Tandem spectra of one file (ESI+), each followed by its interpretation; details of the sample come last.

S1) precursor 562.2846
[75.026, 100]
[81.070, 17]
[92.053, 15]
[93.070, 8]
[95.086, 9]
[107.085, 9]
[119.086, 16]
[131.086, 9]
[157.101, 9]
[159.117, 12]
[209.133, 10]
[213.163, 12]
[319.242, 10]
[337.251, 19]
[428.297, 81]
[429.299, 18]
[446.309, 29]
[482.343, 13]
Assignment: Ion formula probably C27H48NO7S2+. This scan alone may not settle the call. Estimated probability 0.69. Eluted at 5.8 min.
Chance of each structure for C27H47NO7S2 [M+H]+: 8% CSCCNC(=O)CCC(C)C1CCC2C3C(O)CC4CC(OS(=O)(=O)O)CCC4(C)C3CC(O)C12C (in silico); 3% CSCCNC(=O)CCC(C)C1CCC2C3C(OS(=O)(=O)O)CC4CC(O)CCC4(C)C3CC(O)C12C (in silico); 89% something else
Annotated peaks: 337.251 = C24H33O+; 319.242 = C24H31+; 213.163 = C16H21+; 209.133 = C16H17+; 159.117 = C12H15+; 157.101 = C12H13+; 131.086 = C10H11+; 119.086 = C9H11+; 107.085 = C8H11+; 95.086 = C7H11+; 93.070 = C7H9+; 92.053 = C3H10NS+; 81.070 = C6H9+; 75.026 = C3H7S+

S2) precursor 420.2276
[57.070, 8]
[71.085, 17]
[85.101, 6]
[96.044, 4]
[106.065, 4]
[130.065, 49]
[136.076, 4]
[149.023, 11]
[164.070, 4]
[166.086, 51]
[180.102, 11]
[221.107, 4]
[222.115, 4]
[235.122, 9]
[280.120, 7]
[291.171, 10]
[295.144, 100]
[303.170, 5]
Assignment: Candidate ion formulas, none certain: C25H30N3O3+ (score 0.89, explains 100%). If right, neutral C25H29N3O3, [M+H]+. If C25H30N3O3+: fragment formulas: 303.170 C17H23N2O3+, 295.144 C18H19N2O2+, 291.171 C16H23N2O3+, 235.122 C16H15N2+, 221.107 C15H13N2+, 180.102 C10H14NO2+, 166.086 C9H12NO2+, 164.070 C9H10NO2+, 149.023 C8H5O3+, 130.065 C9H8N+, 106.065 C7H8N+, 85.101 C6H13+, 71.085 C5H11+, 57.070 C4H9+. Eluted at 5.8 min.

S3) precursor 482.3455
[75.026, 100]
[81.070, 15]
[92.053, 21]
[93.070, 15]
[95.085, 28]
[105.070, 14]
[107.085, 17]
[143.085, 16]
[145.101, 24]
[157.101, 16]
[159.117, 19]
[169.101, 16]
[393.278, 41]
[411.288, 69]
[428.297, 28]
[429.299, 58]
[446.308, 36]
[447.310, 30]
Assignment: C27H48NO6+; most likely C27H44O6 as [M+NH4]+. No structure assigned. This scan alone may not settle the call. Estimated probability 0.88. Eluted at 5.8 min.
Annotated peaks: 447.310 = C27H43O5+ (H2O + NH3 lost); 429.299 = C27H41O4+ (2 H2O + NH3 lost); 411.288 = C27H39O3+ (H9NO3 lost); 393.278 = C27H37O2+ (H11NO4 lost); 169.101 = C13H13+; 159.117 = C12H15+; 157.101 = C12H13+; 145.101 = C11H13+; 143.085 = C11H11+; 107.085 = C8H11+; 105.070 = C8H9+; 95.085 = C7H11+; 93.070 = C7H9+; 81.070 = C6H9+

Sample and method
Source: Mus musculus
MS platform: Q Exactive
Genotype: Baat knockout
Extract: 70% methanol
Material: feces
Title: BAAT knockout mouse metabolome
Accession: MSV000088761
